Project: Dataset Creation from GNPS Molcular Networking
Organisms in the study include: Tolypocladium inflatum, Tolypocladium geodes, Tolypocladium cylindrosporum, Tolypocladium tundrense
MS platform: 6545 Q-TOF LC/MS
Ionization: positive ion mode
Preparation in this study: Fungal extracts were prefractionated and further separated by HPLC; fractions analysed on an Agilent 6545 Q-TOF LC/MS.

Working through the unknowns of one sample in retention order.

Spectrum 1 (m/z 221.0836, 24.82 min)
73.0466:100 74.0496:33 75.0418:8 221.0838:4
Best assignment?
Likely siloxane background ion. Estimated probability 0.95.

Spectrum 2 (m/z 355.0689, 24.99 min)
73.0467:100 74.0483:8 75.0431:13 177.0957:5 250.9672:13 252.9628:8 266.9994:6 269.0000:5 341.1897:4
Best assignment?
Likely siloxane background ion. Estimated probability 0.95.

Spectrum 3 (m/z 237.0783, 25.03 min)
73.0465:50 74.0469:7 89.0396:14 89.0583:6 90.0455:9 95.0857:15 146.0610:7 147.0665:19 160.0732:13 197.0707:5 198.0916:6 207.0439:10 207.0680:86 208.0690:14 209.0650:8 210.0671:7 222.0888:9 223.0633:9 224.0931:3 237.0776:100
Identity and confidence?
Likely siloxane background ion. Estimated probability 0.95.

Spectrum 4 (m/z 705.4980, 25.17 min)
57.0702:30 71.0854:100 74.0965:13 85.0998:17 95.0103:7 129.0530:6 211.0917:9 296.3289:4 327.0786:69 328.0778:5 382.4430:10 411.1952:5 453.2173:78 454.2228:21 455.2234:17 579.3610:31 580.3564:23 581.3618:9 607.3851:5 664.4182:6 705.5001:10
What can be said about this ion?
Small ions: 74.0965 C4H12N+, 71.0854 C5H11+, 57.0702 C4H9+. No formula scored well. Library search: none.

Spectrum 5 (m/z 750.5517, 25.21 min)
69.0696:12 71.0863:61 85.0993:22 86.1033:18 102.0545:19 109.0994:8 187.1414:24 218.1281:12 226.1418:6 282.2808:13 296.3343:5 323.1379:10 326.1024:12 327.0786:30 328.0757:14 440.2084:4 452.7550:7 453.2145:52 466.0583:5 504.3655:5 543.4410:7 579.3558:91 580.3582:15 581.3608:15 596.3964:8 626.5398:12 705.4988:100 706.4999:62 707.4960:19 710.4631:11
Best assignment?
Small ions: 102.0545 C4H8NO2+, 71.0863 C5H11+, 69.0696 C5H9+. No formula scored well. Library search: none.

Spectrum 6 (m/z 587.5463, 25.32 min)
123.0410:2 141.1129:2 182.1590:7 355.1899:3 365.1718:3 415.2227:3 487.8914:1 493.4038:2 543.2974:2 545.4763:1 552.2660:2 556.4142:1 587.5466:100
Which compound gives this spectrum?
The ion is C36H72N2NaO2+. This ion alone may not settle the call.

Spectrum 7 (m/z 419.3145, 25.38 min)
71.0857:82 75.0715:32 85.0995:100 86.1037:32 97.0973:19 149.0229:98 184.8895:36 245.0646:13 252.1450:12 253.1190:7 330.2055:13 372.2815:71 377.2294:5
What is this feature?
The ion is C26H43O4+. Much of the strong signal is not assigned to this ion.

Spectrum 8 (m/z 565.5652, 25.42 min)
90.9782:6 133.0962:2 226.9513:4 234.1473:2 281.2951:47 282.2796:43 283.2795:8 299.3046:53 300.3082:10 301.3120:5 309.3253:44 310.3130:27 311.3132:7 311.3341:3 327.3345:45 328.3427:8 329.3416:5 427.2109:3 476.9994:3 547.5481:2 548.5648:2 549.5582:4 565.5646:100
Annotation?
[M+H]+ of C36H72N2O2; probably N-[2-(hexadecanoylamino)ethyl]octadecanamide, CCCCCCCCCCCCCCCCCC(=O)NCCNC(=O)CCCCCCCCCCCCCCC or a near isomer. Estimated probability 0.71.
Possible structures for C36H72N2O2 [M+H]+ (probability): N-[2-(hexadecanoylamino)ethyl]octadecanamide, CCCCCCCCCCCCCCCCCC(=O)NCCNC(=O)CCCCCCCCCCCCCCC: 0.71 | something else: 0.29
Peak assignments: m/z 565.5646 C36H73N2O2+ (precursor) | m/z 327.3345 C20H43N2O+ | m/z 309.3253 C20H41N2+ | m/z 299.3046 C18H39N2O+ | m/z 282.2796 C18H36NO+ | m/z 281.2951 C18H37N2+ | m/z 133.0962 C5H13N2O2+

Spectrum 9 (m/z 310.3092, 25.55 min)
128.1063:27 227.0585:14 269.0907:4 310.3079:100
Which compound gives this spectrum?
Best ion formula, uncertain: C20H40NO+. May be an in-source fragment. Estimated probability 0.89.
Peak assignments: m/z 310.3079 C20H40NO+ (precursor) | m/z 128.1063 C7H14NO+

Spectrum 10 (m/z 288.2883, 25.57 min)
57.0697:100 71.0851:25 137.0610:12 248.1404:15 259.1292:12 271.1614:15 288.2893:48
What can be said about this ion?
Best ion formula, uncertain: C17H38NO2+. Estimated probability 0.65.
Peak assignments: m/z 288.2893 C17H38NO2+ (precursor) | m/z 71.0851 C5H11+ | m/z 57.0697 C4H9+

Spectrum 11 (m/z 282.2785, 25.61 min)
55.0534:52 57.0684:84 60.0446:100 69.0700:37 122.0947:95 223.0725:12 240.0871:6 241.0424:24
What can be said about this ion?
Best ion formula, uncertain: C18H36NO+. May be an in-source fragment.

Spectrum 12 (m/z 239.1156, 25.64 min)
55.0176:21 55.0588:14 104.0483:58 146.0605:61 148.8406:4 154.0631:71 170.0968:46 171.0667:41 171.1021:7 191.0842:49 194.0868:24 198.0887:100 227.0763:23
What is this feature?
Small ions: 170.0968 C12H12N+, 55.0176 C3H3O+. No formula scored well. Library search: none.

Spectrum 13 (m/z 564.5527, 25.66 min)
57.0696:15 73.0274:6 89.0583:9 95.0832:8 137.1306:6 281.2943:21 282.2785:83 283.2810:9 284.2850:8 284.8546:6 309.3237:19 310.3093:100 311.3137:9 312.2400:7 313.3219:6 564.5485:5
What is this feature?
Small ions: 73.0274 C3H5O2+, 57.0696 C4H9+. No formula scored well. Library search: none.

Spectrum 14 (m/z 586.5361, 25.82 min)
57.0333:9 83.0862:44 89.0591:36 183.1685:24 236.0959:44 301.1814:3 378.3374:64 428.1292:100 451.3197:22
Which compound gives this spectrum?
Small ions: 89.0591 C4H9O2+, 83.0862 C6H11+, 57.0333 C3H5O+. Commonly read as 89.0591 (polyethylene glycol unit), though other structures fit. No formula scored well. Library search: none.

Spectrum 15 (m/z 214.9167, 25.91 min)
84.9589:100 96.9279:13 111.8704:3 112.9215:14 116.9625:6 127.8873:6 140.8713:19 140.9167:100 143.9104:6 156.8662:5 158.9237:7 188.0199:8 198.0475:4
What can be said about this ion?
Likely inorganic or metal-containing ion. Estimated probability 0.80.

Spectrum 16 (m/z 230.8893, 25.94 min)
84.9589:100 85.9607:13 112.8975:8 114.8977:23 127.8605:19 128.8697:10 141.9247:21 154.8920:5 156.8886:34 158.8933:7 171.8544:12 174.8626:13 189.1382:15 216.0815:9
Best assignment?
Likely inorganic or metal-containing ion. Estimated probability 0.80.
